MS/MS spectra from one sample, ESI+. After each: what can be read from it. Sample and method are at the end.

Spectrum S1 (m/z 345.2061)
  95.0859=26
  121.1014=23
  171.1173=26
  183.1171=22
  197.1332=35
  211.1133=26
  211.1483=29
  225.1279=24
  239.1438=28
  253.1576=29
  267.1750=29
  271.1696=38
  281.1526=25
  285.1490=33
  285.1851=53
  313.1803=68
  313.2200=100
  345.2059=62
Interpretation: The ion is C21H29O4+. Confidence 1.00. Retention 10.5 min.
Peaks:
- 345.2059: C21H29O4+ (precursor)
- 313.1803: C20H25O3+ loss of CH4O
- 285.1851: C19H25O2+ loss of C2H4O2
- 285.1490: C18H21O3+ loss of C3H8O
- 271.1696: C18H23O2+ loss of C3H6O2
- 267.1750: C19H23O+ loss of C2H6O3
- 239.1438: C17H19O+ loss of C4H10O3
- 225.1279: C16H17O+ loss of C5H12O3
- 211.1483: C16H19+ loss of C5H10O4
- 211.1133: C15H15O+ loss of C6H14O3
- 197.1332: C15H17+ loss of C6H12O4
- 183.1171: C14H15+ loss of C7H14O4
- 171.1173: C13H15+ loss of C8H14O4
- 121.1014: C9H13+
- 95.0859: C7H11+

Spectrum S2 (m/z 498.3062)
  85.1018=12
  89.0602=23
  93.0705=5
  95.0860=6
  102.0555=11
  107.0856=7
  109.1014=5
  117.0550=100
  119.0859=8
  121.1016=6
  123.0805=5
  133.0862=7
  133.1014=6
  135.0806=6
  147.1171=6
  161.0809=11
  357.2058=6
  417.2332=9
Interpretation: Likely formula C26H40O8 ([M+NH4]+, ion C26H44NO8+). Confidence 0.81. Retention 10.4 min.
Peaks:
- 161.0809: C7H13O4+
- 147.1171: C11H15+
- 135.0806: C9H11O+
- 133.1014: C10H13+
- 133.0862: C6H13O3+
- 123.0805: C8H11O+
- 121.1016: C9H13+
- 119.0859: C9H11+
- 117.0550: C5H9O3+
- 109.1014: C8H13+
- 107.0856: C8H11+
- 95.0860: C7H11+
- 93.0705: C7H9+
- 89.0602: C4H9O2+
- 85.1018: C6H13+

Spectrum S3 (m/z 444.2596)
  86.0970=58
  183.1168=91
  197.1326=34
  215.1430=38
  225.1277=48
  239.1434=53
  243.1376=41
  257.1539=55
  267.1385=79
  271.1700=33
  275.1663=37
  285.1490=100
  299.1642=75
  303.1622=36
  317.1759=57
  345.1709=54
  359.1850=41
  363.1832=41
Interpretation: The ion is C22H38NO8+. Confidence 0.99. Retention 10.4 min.
Peaks:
- 345.1709: C20H25O5+ loss of C2H13NO3
- 317.1759: C19H25O4+ loss of C3H13NO4
- 299.1642: C19H23O3+ loss of C3H15NO5
- 239.1434: C17H19O+
- 225.1277: C16H17O+
- 215.1430: C15H19O+
- 197.1326: C15H17+
- 183.1168: C14H15+

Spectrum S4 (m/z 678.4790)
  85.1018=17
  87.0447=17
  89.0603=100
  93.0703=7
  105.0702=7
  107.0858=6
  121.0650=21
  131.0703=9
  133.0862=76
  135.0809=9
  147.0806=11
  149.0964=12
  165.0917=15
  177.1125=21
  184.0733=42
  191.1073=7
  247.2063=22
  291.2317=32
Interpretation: Small ions: 165.0917 C10H13O2+, 149.0964 C10H13O+, 135.0809 C9H11O+, 133.0862 C6H13O3+, 131.0703 C6H11O3+, 121.0650 C8H9O+, 107.0858 C8H11+, 105.0702 C8H9+, 93.0703 C7H9+, 89.0603 C4H9O2+, 87.0447 C4H7O2+, 85.1018 C6H13+. Commonly read as 133.0862 (polyethylene glycol unit), 89.0603 (polyethylene glycol unit), though other structures fit. No confident formula. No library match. Retention 10.6 min.

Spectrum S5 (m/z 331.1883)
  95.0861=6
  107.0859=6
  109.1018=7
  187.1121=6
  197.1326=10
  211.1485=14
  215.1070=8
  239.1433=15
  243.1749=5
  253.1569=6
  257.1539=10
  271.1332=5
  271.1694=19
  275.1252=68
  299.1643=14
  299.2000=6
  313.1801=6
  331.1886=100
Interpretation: Best ion formula, uncertain: C18H28NaO4+. This scan alone may not settle the call. Retention 10.5 min.

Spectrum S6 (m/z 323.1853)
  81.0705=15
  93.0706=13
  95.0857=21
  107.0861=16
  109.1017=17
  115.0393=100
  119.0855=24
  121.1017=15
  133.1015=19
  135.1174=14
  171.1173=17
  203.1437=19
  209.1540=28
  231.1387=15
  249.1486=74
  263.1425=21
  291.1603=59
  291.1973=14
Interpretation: Likely formula C18H26O5 ([M+H]+, ion C18H27O5+). Confidence 0.81. Retention 10.5 min.
Peaks:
- 291.1603: C17H23O4+ loss of CH4O
- 249.1486: C15H21O3+ loss of C3H6O2
- 231.1387: C15H19O2+ loss of C3H8O3
- 209.1540: C13H21O2+ loss of C5H6O3
- 203.1437: C14H19O+ loss of C4H8O4
- 171.1173: C13H15+ loss of C5H12O5
- 135.1174: C10H15+ loss of C8H12O5
- 133.1015: C10H13+ loss of C8H14O5
- 121.1017: C9H13+
- 119.0855: C9H11+
- 115.0393: C5H7O3+
- 109.1017: C8H13+
- 107.0861: C8H11+
- 95.0857: C7H11+
- 93.0706: C7H9+
- 81.0705: C6H9+

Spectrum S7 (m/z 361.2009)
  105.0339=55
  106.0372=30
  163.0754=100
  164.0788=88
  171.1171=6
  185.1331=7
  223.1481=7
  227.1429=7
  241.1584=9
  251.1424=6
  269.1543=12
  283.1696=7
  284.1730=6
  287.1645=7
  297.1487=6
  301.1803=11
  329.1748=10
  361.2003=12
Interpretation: Likely formula C21H28O5 ([M+H]+, ion C21H29O5+). Confidence 0.71. Retention 10.4 min.
Peaks:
- 361.2003: C21H29O5+ (precursor)
- 329.1748: C20H25O4+ loss of CH4O
- 301.1803: C19H25O3+ loss of C2H4O2
- 297.1487: C19H21O3+ loss of C2H8O2
- 287.1645: C18H23O3+ loss of C3H6O2
- 283.1696: C19H23O2+ loss of C2H6O3
- 269.1543: C18H21O2+ loss of C3H8O3
- 227.1429: C16H19O+ loss of C5H10O4
- 223.1481: C17H19+ loss of C4H10O5
- 185.1331: C14H17+ loss of C7H12O5
- 171.1171: C13H15+ loss of C8H14O5
- 163.0754: C10H11O2+ loss of C11H18O3
- 105.0339: C7H5O+

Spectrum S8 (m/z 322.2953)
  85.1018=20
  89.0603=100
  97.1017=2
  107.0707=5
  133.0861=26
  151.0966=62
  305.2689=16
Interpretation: [M+NH4]+ of C17H36O4; a weak lead is 2-[2-(2-undecoxyethoxy)ethoxy]ethanol, CCCCCCCCCCCOCCOCCOCCO or something close to it. Class: Organooxygen compounds. Confidence 0.69. Retention 10.6 min.
Structure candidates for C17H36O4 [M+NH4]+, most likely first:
- 2-[2-(2-undecoxyethoxy)ethoxy]ethanol, CCCCCCCCCCCOCCOCCOCCO 0.69
- 2-[2-[2-(9-methyldecoxy)ethoxy]ethoxy]ethanol, CC(C)CCCCCCCCOCCOCCOCCO 0.07
- other 0.24
Peaks:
- 305.2689: C17H37O4+ loss of NH3
- 151.0966: C6H15O4+ loss of C11H25N
- 107.0707: C4H11O3+
- 85.1018: C6H13+

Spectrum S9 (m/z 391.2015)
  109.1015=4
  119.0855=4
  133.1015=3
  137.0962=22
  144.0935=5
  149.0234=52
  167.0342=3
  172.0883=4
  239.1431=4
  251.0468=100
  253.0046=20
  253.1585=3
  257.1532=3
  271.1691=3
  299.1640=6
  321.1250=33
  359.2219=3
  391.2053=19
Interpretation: Likely formula C22H31O4P ([M+H]+, ion C22H32O4P+). Class: Organic phosphoric acids and derivatives. Confidence 0.93. Retention 10.5 min.
Structure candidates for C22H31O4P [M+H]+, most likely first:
- bis[4-(2-methylbutan-2-yl)phenyl] hydrogen phosphate, CCC(C)(C)c1ccc(OP(=O)(O)Oc2ccc(C(C)(C)CC)cc2)cc1 0.11
- other 0.89
Peaks:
- 391.2053: C22H32O4P+ (precursor)
- 321.1250: C17H22O4P+ loss of C5H10
- 251.0468: C12H12O4P+ loss of C10H20
- 137.0962: C9H13O+
- 119.0855: C9H11+

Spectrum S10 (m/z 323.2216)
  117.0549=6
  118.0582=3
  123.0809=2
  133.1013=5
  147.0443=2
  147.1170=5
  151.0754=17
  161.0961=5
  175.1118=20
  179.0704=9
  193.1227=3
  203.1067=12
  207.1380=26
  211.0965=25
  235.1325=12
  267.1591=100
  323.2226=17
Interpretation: Likely formula C19H30O4 ([M+H]+, ion C19H31O4+). Confidence 0.89. Retention 10.6 min.
Peaks:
- 323.2226: C19H31O4+ (precursor)
- 267.1591: C15H23O4+ loss of C4H8
- 211.0965: C11H15O4+ loss of C8H16
- 207.1380: C13H19O2+ loss of C6H12O2
- 179.0704: C10H11O3+ loss of C9H20O
- 175.1118: C12H15O+ loss of C7H16O3
- 161.0961: C11H13O+ loss of C8H18O3
- 151.0754: C9H11O2+ loss of C10H20O2
- 147.1170: C11H15+ loss of C8H16O4
- 133.1013: C10H13+ loss of C9H18O4
- 117.0549: C5H9O3+

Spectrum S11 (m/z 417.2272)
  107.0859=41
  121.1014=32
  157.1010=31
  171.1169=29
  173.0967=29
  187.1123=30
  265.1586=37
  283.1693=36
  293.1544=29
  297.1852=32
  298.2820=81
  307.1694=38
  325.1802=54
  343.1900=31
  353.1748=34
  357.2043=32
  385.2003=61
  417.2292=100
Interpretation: The ion is C24H33O6+. Confidence 0.99. Retention 10.5 min.
Peaks:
- 417.2292: C24H33O6+ (precursor)
- 353.1748: C22H25O4+ loss of C2H8O2
- 325.1802: C21H25O3+ loss of C3H8O3
- 307.1694: C21H23O2+ loss of C3H10O4
- 297.1852: C20H25O2+ loss of C4H8O4
- 283.1693: C19H23O2+ loss of C5H10O4
- 265.1586: C19H21O+ loss of C5H12O5
- 187.1123: C13H15O+
- 173.0967: C12H13O+
- 171.1169: C13H15+
- 157.1010: C12H13+
- 121.1014: C9H13+
- 107.0859: C8H11+

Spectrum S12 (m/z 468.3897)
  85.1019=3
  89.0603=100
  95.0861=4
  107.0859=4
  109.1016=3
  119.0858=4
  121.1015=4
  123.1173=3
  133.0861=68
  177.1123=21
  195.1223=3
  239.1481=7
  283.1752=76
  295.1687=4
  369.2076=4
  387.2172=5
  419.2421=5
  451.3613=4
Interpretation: Likely formula C24H50O7 ([M+NH4]+, ion C24H54NO7+). Class: Organooxygen compounds. Confidence 0.81. Retention 10.6 min.
Structure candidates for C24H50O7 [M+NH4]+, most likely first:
- Hexaethylene glycol monododecyl ether, CCCCCCCCCCCCOCCOCCOCCOCCOCCOCCO 0.38
- CCCCCCCCCCC(C)OCCOCCOCCOCCOCCOCCO (in silico) 0.05
- other 0.57
Peaks:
- 283.1752: C12H27O7+ loss of C12H27N
- 119.0858: C9H11+
- 107.0859: C8H11+

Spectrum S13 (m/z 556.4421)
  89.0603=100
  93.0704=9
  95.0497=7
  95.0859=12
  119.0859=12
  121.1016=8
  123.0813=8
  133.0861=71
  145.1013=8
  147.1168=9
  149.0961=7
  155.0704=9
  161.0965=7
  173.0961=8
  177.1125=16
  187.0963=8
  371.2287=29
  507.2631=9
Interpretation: Likely formula C28H58O9 ([M+NH4]+, ion C28H62NO9+). This scan alone may not settle the call. Confidence 0.84. Retention 10.6 min.
Structure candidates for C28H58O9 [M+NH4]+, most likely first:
- Octaethylene glycol monododecyl ether, CCCCCCCCCCCCOCCOCCOCCOCCOCCOCCOCCOCCO 0.40
- other 0.60
Peaks:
- 371.2287: C16H35O9+ loss of C12H27N
- 187.0963: C9H15O4+
- 177.1125: C8H17O4+
- 173.0961: C12H13O+
- 161.0965: C11H13O+
- 155.0704: C8H11O3+
- 149.0961: C10H13O+
- 147.1168: C11H15+
- 145.1013: C11H13+
- 133.0861: C6H13O3+
- 123.0813: C8H11O+
- 121.1016: C9H13+
- 119.0859: C9H11+
- 95.0859: C7H11+
- 95.0497: C6H7O+
- 93.0704: C7H9+
- 89.0603: C4H9O2+

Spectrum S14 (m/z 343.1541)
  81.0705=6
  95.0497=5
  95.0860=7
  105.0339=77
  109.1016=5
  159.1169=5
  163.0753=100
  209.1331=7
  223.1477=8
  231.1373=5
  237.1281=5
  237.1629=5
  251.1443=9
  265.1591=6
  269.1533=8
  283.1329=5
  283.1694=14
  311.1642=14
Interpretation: Likely Di(propylene glycol) dibenzoate, CC(COCC(C)OC(=O)c1ccccc1)OC(=O)c1ccccc1 or a close isomer (C20H22O5, [M+H]+). Confidence 0.81. Retention 10.4 min.
Structure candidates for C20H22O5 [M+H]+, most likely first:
- Di(propylene glycol) dibenzoate, CC(COCC(C)OC(=O)c1ccccc1)OC(=O)c1ccccc1 0.25
- 3-(3-benzoyloxypropoxy)propyl benzoate, O=C(OCCCOCCCOC(=O)c1ccccc1)c1ccccc1 0.20
- 2-(2-benzoyloxypropoxy)propyl benzoate, CC(COC(=O)c1ccccc1)OCC(C)OC(=O)c1ccccc1 0.10
- 2-(1-benzoyloxypropan-2-yloxy)propyl benzoate, CC(COC(=O)c1ccccc1)OC(C)COC(=O)c1ccccc1 0.04
- other 0.41
Peaks:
- 283.1329: C18H19O3+ loss of C2H4O2
- 265.1591: C19H21O+ loss of CH2O4
- 251.1443: C18H19O+ loss of C2H4O4
- 237.1281: C17H17O+ loss of C3H6O4
- 209.1331: C16H17+ loss of C4H6O5
- 163.0753: C10H11O2+ loss of C10H12O3
- 159.1169: C12H15+ loss of C8H8O5
- 109.1016: C8H13+
- 105.0339: C7H5O+
- 95.0860: C7H11+
- 95.0497: C6H7O+
- 81.0705: C6H9+

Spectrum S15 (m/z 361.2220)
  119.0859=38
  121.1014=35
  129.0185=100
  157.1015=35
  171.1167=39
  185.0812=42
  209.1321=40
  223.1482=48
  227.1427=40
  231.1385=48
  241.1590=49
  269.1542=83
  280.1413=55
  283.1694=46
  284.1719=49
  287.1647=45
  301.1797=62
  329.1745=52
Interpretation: [M+H]+ of C18H32O7; best candidate, uncertain: Tributyl citrate, CCCCOC(=O)CC(O)(CC(=O)OCCCC)C(=O)OCCCC. Class: Carboxylic acids and derivatives. This scan alone may not settle the call. Confidence 0.57. Retention 10.5 min.
Structure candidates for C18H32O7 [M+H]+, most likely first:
- Tributyl citrate, CCCCOC(=O)CC(O)(CC(=O)OCCCC)C(=O)OCCCC 0.57
- tris(2-methylpropyl) 2-hydroxypropane-1,2,3-tricarboxylate, CC(C)COC(=O)CC(O)(CC(=O)OCC(C)C)C(=O)OCC(C)C 0.13
- CCCCCCOC(=O)CC(O)(CC(=O)OCCCCCC)C(=O)O 0.04
- 2-(2-dodecoxy-2-oxoethyl)-2-hydroxybutanedioic acid, CCCCCCCCCCCCOC(=O)CC(O)(CC(=O)O)C(=O)O 0.03
- 5-hexoxy-3-hexoxycarbonyl-3-hydroxy-5-oxopentanoic acid, CCCCCCOC(=O)CC(O)(CC(=O)O)C(=O)OCCCCCC 0.03
- other 0.20
Peaks:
- 241.1590: C17H21O+ loss of CH12O6
- 231.1385: C15H19O2+ loss of C3H14O5
- 185.0812: C9H13O4+ loss of C9H20O3
- 171.1167: C13H15+ loss of C5H18O7
- 157.1015: C12H13+
- 129.0185: C5H5O4+
- 121.1014: C9H13+
- 119.0859: C9H11+

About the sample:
Source given for the study: environmental samples
MS platform: Q Exactive
Study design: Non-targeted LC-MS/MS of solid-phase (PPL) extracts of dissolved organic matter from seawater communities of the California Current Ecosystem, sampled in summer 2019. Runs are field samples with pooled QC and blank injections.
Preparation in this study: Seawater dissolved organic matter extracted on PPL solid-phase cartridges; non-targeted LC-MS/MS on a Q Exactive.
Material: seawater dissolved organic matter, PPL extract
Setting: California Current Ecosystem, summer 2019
Extract: PPL solid-phase extraction
Data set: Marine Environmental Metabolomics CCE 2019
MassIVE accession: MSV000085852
